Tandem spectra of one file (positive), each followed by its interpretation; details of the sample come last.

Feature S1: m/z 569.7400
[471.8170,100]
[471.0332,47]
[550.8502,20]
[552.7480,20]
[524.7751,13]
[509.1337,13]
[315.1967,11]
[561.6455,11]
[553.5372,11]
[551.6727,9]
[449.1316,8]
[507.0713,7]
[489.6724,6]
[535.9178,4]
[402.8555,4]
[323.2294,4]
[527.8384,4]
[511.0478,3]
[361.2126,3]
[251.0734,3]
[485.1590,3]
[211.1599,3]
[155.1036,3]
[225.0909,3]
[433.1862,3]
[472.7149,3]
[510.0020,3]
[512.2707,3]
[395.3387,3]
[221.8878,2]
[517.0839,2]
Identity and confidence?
Likely inorganic or metal-containing ion. A better scan would help confirm this. (p = 0.78). Retention time: 109 s.

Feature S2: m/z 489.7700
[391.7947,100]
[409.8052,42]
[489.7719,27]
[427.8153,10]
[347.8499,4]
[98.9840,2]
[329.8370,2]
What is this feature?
Likely inorganic or metal-containing ion. (p = 0.80). Retention time: 109 s.

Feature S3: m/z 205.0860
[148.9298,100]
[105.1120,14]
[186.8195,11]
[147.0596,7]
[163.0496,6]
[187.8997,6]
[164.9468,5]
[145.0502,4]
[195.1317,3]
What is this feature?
Best ion formula, uncertain: C12H13O3+. A better scan would help confirm this. Much of the strong signal is not assigned to this ion. Retention time: 114 s.

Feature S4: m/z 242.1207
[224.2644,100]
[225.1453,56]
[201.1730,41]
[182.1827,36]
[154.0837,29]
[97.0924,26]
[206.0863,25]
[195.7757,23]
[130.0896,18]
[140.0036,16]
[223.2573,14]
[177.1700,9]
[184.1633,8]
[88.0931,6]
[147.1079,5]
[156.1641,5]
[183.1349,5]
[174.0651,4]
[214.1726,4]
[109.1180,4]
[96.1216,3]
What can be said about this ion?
Best ion formula, uncertain: C12H20NO2S+. A better scan would help confirm this. Much of the strong signal is not assigned to this ion. Retention time: 115 s.

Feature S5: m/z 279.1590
[149.0234,100] C8H5O3+
[180.9043,5]
[260.8637,5]
Which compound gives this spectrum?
Ion C16H23O4+, likely [M+H]+ of C16H22O4; structure open. Likely class: Benzene and substituted derivatives. (p = 0.87). Retention time: 117 s.
Ranked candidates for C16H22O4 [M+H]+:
Dibutyl phthalate, CCCCOC(=O)c1ccccc1C(=O)OCCCC 30%
MEHP, CCCCC(CC)COC(=O)c1ccccc1C(=O)O 11%
Diisobutyl phthalate, CC(C)COC(=O)c1ccccc1C(=O)OCC(C)C 10%
Octyl hydrogen phthalate, CCCCCCCCOC(=O)c1ccccc1C(=O)O 6%
something else 43%

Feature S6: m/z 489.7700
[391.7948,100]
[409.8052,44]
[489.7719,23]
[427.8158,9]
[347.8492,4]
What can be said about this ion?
Likely inorganic or metal-containing ion. (p = 0.80). Retention time: 119 s.

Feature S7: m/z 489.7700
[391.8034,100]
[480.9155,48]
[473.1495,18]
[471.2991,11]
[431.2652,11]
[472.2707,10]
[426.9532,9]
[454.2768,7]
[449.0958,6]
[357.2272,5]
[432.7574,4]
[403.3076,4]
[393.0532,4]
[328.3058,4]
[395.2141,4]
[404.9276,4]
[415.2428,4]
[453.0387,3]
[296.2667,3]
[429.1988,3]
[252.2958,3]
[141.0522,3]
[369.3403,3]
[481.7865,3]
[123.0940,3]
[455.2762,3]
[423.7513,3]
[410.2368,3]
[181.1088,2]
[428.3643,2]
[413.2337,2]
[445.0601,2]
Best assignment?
Likely inorganic or metal-containing ion. A better scan would help confirm this. (p = 0.78). Retention time: 121 s.

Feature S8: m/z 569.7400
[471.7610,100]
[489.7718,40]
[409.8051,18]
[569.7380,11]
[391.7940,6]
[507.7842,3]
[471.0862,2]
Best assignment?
Likely inorganic or metal-containing ion. (p = 0.80). Retention time: 121 s.

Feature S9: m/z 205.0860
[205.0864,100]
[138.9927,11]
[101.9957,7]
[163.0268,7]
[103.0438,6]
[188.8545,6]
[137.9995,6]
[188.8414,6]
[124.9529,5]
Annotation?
Best ion formula, uncertain: C12H13O3+. A better scan would help confirm this. Retention time: 123 s.

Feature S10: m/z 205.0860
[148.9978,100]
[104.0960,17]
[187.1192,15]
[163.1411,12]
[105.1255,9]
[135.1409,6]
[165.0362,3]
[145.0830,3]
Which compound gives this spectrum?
Best ion formula, uncertain: C12H13O3+. A better scan would help confirm this. Much of the strong signal is not assigned to this ion. Retention time: 124 s.

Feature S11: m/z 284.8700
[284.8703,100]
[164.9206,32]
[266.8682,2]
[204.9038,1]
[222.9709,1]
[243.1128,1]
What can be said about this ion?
Likely inorganic or metal-containing ion. (p = 0.65). Retention time: 127 s.

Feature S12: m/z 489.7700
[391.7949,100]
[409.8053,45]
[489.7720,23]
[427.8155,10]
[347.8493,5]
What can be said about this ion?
Likely inorganic or metal-containing ion. (p = 0.80). Retention time: 131 s.

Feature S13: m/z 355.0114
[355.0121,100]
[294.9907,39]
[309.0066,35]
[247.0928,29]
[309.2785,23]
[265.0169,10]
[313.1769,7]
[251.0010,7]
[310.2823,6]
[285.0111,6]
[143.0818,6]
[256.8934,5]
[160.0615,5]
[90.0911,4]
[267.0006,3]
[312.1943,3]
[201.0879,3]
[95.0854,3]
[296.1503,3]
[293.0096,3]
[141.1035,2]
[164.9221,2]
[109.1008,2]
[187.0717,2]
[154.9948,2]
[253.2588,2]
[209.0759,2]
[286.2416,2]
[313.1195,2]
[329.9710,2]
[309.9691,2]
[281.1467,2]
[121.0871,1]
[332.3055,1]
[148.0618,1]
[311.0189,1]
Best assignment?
Precursor loses CH2O2 to 309.0066, C2H4O2 to 294.9907. Low-mass fragments fit 143.0818 C6H11N2O2+, 95.0854 C7H11+, 90.0911 C4H12NO+. Formula: undetermined. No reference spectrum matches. Retention time: 132 s.

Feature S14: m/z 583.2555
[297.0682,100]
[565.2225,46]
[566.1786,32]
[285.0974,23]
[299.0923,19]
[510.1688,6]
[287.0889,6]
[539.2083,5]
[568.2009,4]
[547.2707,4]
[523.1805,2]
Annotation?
Best ion formula, uncertain: C33H35N4O6+. A better scan would help confirm this. Retention time: 136 s.

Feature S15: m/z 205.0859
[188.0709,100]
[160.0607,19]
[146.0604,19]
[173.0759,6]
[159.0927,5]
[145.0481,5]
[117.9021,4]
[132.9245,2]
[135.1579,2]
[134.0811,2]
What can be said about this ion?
Best ion formula, uncertain: C12H13O3+. May be an in-source fragment. Much of the strong signal is not assigned to this ion. Retention time: 149 s.

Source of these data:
Source: Homo sapiens
Acquired on: LTQ Velos ETD
Preparation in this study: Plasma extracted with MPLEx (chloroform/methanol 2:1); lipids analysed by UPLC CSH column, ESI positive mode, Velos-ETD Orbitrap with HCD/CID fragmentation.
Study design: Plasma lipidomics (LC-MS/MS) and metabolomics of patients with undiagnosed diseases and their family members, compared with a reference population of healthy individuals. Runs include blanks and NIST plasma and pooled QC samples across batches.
Sample: method: LC-MS/MS lipidomics, positive mode; clinical group: undiagnosed disease network participant (proband or relative); material: blood plasma
Title: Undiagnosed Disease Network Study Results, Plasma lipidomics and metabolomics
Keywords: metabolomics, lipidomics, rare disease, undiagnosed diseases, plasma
